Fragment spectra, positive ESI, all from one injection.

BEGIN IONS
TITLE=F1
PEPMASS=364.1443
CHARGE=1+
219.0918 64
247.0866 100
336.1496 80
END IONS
Likely formula C24H17N3O ([M+H]+, ion C24H18N3O+). Retention 791 s.

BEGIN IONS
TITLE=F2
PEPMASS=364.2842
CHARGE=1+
62.0608 100 C2H8NO+
67.0550 15 C5H7+
79.0549 12 C6H7+
81.0705 14 C6H9+
91.0547 11 C7H7+
93.0703 13 C7H9+
95.0859 20 C7H11+
105.0704 14 C8H9+
107.0858 12 C8H11+
119.0861 14 C9H11+
121.1019 12 C9H13+
131.0859 13 C10H11+
145.1014 10 C11H13+
147.1168 9 C11H15+
END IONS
Likely formula C22H37NO3 ([M+H]+, ion C22H38NO3+). Retention 823 s.

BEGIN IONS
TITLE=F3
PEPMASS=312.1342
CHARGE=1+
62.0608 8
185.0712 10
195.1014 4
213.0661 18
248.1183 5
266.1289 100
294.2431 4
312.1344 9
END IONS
Likely formula C17H17N3O3 ([M+H]+, ion C17H18N3O3+). Retention 784 s.

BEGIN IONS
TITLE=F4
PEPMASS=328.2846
62.0608 100 C2H8NO+
69.0707 3
81.0705 4 C6H9+
95.0861 6 C7H11+
98.9847 16
109.1016 3
123.1170 2
292.2640 3
293.2475 4
310.2742 20
END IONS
Tentatively the lipid NAE 17:1;O (C19H37NO3, [M+H]+). Retention 788 s.

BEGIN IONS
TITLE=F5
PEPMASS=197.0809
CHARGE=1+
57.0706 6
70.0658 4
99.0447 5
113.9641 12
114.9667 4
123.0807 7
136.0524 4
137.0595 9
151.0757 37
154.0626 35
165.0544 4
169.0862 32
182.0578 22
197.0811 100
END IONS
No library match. Formula: undetermined. Neutral losses: CO to 169.0862, CH2O2 to 151.0757, C2H4O2 to 137.0595, C2H2O3 to 123.0807. By mass alone: 123.0807 C8H11O+, 99.0447 C5H7O2+. Retention 816 s.

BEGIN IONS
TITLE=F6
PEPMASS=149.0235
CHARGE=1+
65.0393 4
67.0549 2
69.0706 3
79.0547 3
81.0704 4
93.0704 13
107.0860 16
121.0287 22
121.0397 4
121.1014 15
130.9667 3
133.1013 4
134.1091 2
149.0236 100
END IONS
Composition C8H5O3+; not identified further. Retention 815 s.

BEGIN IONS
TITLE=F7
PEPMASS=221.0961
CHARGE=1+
81.0705 9
95.0860 11
105.0339 23 C7H5O+
115.0546 32 C9H7+
123.1171 7
133.1013 10
143.0493 26 C10H7O+ (C6H6 lost)
147.1168 11
157.0412 15
166.0464 28
193.1014 36 C15H13+ (CO lost)
203.0858 18 C16H11+ (H2O lost)
203.1796 26
221.0963 100 precursor
END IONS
Likely formula C16H12O ([M+H]+, ion C16H13O+). Retention 807 s.
Possible structures for C16H12O [M+H]+ (probability): 2,5-diphenylfuran, c1ccc(-c2ccc(-c3ccccc3)o2)cc1, p=0.33 | other, p=0.67

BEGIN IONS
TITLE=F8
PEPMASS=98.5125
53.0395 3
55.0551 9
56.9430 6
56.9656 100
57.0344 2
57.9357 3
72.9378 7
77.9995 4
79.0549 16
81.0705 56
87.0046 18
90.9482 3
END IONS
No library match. Formula: undetermined. Retention 802 s.

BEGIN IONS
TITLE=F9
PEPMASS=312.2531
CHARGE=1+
62.0608 100 C2H8NO+
67.0549 15 C5H7+
69.0707 10 C5H9+
79.0549 12 C6H7+
81.0705 15 C6H9+
92.0315 9
93.0705 20 C7H9+
95.0861 14 C7H11+
107.0864 9 C8H11+
109.1015 9 C8H13+
121.1015 17 C9H13+
191.1792 9
233.1902 10 C16H25O+ (C2H9NO2 lost)
294.2415 14
END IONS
Tentatively the lipid NAE 16:2;O (C18H33NO3, [M+H]+). Retention 823 s.

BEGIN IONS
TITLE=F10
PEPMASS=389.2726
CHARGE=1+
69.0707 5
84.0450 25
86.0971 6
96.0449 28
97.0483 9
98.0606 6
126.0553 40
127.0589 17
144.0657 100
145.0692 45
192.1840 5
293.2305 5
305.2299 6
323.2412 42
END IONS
Likely formula C20H39NO7 ([M+H-H2O]+, ion C20H38NO6+). What was isolated is the M+1 isotope of that ion. Retention 793 s.

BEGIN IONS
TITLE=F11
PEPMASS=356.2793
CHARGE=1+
62.0608 100 C2H8NO+
71.0499 13 C4H7O+
81.0704 6 C6H9+
86.0607 4 C4H8NO+
88.0401 7 C3H6NO2+
95.0861 6 C7H11+
109.1017 5 C8H13+
121.1013 4 C9H13+
163.1478 5
170.1540 16 C10H20NO+
173.1327 11 C13H17+
175.1481 6 C13H19+
320.2585 76
338.2701 14 C20H36NO3+ (H2O lost)
END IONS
Tentatively the lipid NAE 18:2;O2 (C20H37NO4, [M+H]+). Retention 778 s.

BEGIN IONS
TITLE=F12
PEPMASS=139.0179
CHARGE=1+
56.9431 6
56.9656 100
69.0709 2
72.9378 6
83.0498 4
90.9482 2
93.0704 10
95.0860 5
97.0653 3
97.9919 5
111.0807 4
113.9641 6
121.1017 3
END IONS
Probably not a sample metabolite as such: calcium adduct ion, CaC4H7N2O+. Retention 782 s.

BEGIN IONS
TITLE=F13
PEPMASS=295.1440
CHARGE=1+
91.0547 100 C7H7+
107.0860 2
263.1177 13
295.1443 33 precursor
END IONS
Likely formula C18H18N2O2 ([M+H]+, ion C18H19N2O2+). Retention 816 s.

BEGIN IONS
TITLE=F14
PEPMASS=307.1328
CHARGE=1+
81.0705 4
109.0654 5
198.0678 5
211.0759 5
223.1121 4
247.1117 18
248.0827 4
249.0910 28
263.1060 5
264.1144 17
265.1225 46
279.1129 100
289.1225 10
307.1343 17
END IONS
Composition C20H19O3+; not identified further. Retention 802 s.

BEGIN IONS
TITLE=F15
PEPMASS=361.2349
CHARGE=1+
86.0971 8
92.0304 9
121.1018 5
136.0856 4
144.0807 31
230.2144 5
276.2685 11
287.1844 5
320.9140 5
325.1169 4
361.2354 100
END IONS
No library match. Formula: undetermined. By mass alone: 121.1018 C9H13+, 86.0971 C5H12N+. Possible markers: 86.0971 (leucine or isoleucine immonium). Retention 793 s.

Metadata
Source: Caenorhabditis elegans
MS platform: Q Exactive HF
Method: MS2 acquisition: top5
Genotype: glo-1 null mutant
Material: spent medium (exo-metabolome)
Data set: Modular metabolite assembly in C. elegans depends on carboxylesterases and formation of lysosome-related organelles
